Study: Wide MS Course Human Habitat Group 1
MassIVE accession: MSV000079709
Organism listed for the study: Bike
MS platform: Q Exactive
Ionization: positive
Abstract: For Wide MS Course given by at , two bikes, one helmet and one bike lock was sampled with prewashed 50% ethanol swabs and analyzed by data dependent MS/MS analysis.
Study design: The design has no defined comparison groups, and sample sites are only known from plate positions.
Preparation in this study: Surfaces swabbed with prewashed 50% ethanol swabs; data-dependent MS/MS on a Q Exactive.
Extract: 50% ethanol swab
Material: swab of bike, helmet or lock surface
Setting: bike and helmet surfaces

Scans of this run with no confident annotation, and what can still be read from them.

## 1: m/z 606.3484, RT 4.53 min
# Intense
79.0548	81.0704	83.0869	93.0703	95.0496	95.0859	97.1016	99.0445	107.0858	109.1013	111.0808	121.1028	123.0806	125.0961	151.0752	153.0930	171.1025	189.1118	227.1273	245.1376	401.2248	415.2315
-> Best ion formula, uncertain: C29H52NO12+. This scan alone may not settle the call.

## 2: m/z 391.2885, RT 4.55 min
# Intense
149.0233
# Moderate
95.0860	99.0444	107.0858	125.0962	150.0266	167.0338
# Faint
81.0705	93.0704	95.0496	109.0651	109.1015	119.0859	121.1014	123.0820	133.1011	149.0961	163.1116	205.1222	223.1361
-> By mass alone: 107.0858 C8H11+, 99.0444 C5H7O2+, 95.0860 C7H11+.

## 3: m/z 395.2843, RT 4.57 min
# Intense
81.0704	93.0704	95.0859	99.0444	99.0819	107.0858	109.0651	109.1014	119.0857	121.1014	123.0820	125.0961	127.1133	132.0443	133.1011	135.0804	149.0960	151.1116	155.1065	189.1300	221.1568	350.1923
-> By mass alone: 119.0857 C9H11+, 109.1014 C8H13+, 109.0651 C7H9O+, 107.0858 C8H11+, 99.0444 C5H7O2+, 95.0859 C7H11+, 93.0704 C7H9+, 81.0704 C6H9+.

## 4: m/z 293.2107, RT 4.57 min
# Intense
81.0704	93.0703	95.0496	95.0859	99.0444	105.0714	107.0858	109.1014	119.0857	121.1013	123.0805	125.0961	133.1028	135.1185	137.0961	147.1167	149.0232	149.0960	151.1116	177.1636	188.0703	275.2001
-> Mass differences fit H2O to 275.2001. By mass alone: 147.1167 C11H15+, 119.0857 C9H11+, 109.1014 C8H13+, 107.0858 C8H11+, 95.0859 C7H11+, 95.0496 C6H7O+, 93.0703 C7H9+, 81.0704 C6H9+.

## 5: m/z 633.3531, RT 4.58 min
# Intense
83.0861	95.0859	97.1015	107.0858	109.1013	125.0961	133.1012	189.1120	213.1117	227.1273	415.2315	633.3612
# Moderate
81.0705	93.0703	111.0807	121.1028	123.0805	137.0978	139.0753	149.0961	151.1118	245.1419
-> By mass alone: 111.0807 C7H11O+, 109.1013 C8H13+, 107.0858 C8H11+, 97.1015 C7H13+, 95.0859 C7H11+, 93.0703 C7H9+, 83.0861 C6H11+, 81.0705 C6H9+.

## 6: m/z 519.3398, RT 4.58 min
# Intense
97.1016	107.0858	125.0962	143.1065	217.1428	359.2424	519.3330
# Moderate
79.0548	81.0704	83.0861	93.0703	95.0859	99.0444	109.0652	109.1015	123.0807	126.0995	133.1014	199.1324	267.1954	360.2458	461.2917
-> By mass alone: 109.1015 C8H13+, 107.0858 C8H11+, 99.0444 C5H7O2+, 97.1016 C7H13+, 95.0859 C7H11+, 83.0861 C6H11+, 81.0704 C6H9+, 79.0548 C6H7+.

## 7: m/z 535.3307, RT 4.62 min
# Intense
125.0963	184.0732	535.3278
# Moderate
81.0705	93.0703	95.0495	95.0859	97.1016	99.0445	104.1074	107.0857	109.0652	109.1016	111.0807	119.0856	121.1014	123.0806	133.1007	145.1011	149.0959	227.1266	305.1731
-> By mass alone: 119.0856 C9H11+, 109.1016 C8H13+, 107.0857 C8H11+, 104.1074 C5H14NO+, 95.0859 C7H11+, 95.0495 C6H7O+, 93.0703 C7H9+, 81.0705 C6H9+. Often a marker: 104.1074 (choline); isomers are possible. Formula candidates: C28H47N4O4S+ (score 0.25, explains 100%).

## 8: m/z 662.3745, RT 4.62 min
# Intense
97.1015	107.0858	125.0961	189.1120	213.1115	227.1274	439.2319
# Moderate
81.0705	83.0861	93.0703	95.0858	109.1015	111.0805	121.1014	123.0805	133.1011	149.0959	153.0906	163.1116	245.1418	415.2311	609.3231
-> Best ion formula, uncertain: C32H56NO13+. This scan alone may not settle the call.

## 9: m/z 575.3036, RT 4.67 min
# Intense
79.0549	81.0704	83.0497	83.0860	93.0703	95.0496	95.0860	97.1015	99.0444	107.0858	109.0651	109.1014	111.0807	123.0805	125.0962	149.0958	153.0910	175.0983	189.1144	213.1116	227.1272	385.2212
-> Best ion formula, uncertain: C28H47O12+.

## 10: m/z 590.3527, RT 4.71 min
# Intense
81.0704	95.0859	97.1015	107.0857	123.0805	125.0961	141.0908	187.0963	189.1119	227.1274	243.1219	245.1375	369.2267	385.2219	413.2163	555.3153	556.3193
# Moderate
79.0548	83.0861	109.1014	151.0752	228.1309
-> Mass differences fit H2O + NH3 to 555.3153. Fragments: 555.3153 C29H47O10+, 413.2163 C21H33O8+, 369.2267 C20H33O6+, 227.1274 C12H19O4+, 189.1119 C9H17O4+, 97.1015 C7H13+. Best ion formula, uncertain: C29H52NO11+.

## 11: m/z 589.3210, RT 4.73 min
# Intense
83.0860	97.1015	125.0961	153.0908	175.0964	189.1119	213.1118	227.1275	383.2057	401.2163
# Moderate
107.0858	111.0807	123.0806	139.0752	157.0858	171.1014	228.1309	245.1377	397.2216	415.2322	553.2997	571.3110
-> Mass differences fit H2O to 571.3110, 2 H2O to 553.2997. Assigned ions: 227.1275 C12H19O4+, 213.1118 C11H17O4+, 189.1119 C9H17O4+, 97.1015 C7H13+. Best ion formula, uncertain: C29H49O12+.

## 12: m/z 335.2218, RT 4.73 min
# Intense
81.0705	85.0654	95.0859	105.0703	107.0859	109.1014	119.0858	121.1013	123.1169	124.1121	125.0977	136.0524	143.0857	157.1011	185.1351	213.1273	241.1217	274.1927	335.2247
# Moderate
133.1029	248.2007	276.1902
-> By mass alone: 157.1011 C12H13+, 143.0857 C11H11+, 124.1121 C8H14N+, 109.1014 C8H13+, 107.0859 C8H11+, 105.0703 C8H9+, 95.0859 C7H11+, 81.0705 C6H9+.

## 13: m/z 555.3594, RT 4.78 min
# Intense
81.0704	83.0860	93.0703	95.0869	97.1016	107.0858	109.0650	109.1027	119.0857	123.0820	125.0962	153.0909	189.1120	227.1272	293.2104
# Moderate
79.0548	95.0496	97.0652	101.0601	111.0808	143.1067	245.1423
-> By mass alone: 119.0857 C9H11+, 111.0808 C7H11O+, 109.0650 C7H9O+, 107.0858 C8H11+, 97.1016 C7H13+, 93.0703 C7H9+, 83.0860 C6H11+, 81.0704 C6H9+.

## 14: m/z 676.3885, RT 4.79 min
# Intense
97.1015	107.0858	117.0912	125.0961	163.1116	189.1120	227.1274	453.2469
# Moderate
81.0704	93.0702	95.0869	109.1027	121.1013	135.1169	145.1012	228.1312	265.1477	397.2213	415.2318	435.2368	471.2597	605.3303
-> By mass alone: 145.1012 C11H13+, 135.1169 C10H15+, 117.0912 C6H13O2+, 107.0858 C8H11+, 97.1015 C7H13+, 93.0702 C7H9+, 81.0704 C6H9+. Formula candidates: C33H58NO13+ (score 0.45, explains 88%).

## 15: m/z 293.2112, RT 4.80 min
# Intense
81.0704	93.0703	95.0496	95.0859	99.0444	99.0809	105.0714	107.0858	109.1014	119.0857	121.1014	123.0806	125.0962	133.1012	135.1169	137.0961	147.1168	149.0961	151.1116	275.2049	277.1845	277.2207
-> By mass alone: 119.0857 C9H11+, 109.1014 C8H13+, 107.0858 C8H11+, 99.0444 C5H7O2+, 95.0859 C7H11+, 95.0496 C6H7O+, 93.0703 C7H9+, 81.0704 C6H9+.

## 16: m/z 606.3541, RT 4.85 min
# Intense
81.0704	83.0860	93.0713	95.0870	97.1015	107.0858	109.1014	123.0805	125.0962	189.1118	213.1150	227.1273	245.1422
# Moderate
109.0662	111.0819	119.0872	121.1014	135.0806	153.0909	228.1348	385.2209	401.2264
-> By mass alone: 109.1014 C8H13+, 107.0858 C8H11+, 97.1015 C7H13+, 83.0860 C6H11+, 81.0704 C6H9+.

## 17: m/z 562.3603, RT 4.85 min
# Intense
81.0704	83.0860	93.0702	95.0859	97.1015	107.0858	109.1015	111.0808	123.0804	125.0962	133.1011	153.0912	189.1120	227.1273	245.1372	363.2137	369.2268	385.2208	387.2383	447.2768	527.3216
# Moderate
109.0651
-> Best ion formula, uncertain: C28H52NO10+.

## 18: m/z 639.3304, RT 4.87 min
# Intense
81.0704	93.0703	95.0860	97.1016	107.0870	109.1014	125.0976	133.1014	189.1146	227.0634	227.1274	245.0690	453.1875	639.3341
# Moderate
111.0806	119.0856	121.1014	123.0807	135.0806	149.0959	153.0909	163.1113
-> By mass alone: 119.0856 C9H11+, 111.0806 C7H11O+, 109.1014 C8H13+, 97.1016 C7H13+, 95.0860 C7H11+, 93.0703 C7H9+, 81.0704 C6H9+.

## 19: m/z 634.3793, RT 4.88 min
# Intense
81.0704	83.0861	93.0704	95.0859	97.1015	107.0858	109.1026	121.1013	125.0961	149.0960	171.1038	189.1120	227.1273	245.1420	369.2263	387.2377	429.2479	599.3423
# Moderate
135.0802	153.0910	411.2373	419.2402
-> Mass differences fit H2O + NH3 to 599.3423. Peaks explained: 227.1273 C12H19O4+, 189.1120 C9H17O4+, 107.0858 C8H11+, 97.1015 C7H13+. Best ion formula, uncertain: C31H56NO12+.

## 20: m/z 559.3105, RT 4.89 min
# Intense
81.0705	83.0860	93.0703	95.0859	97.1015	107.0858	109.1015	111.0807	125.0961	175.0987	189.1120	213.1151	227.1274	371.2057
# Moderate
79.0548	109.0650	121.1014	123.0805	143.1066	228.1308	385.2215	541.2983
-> By mass alone: 111.0807 C7H11O+, 109.1015 C8H13+, 107.0858 C8H11+, 97.1015 C7H13+, 95.0859 C7H11+, 93.0703 C7H9+, 83.0860 C6H11+, 81.0705 C6H9+.

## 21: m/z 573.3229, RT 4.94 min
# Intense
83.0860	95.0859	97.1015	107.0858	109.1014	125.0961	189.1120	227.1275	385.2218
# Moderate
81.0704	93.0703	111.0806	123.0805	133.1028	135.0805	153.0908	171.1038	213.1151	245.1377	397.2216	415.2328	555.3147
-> Mass differences fit H2O to 555.3147. Best ion formula, uncertain: C29H49O11+. This ion alone may not settle the call.

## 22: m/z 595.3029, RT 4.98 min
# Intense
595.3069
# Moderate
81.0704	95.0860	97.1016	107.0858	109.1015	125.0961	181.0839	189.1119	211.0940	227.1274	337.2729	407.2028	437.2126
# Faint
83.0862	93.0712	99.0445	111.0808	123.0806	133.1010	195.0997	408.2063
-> By mass alone: 111.0808 C7H11O+, 109.1015 C8H13+, 107.0858 C8H11+, 99.0445 C5H7O2+, 97.1016 C7H13+, 95.0860 C7H11+, 83.0862 C6H11+, 81.0704 C6H9+.
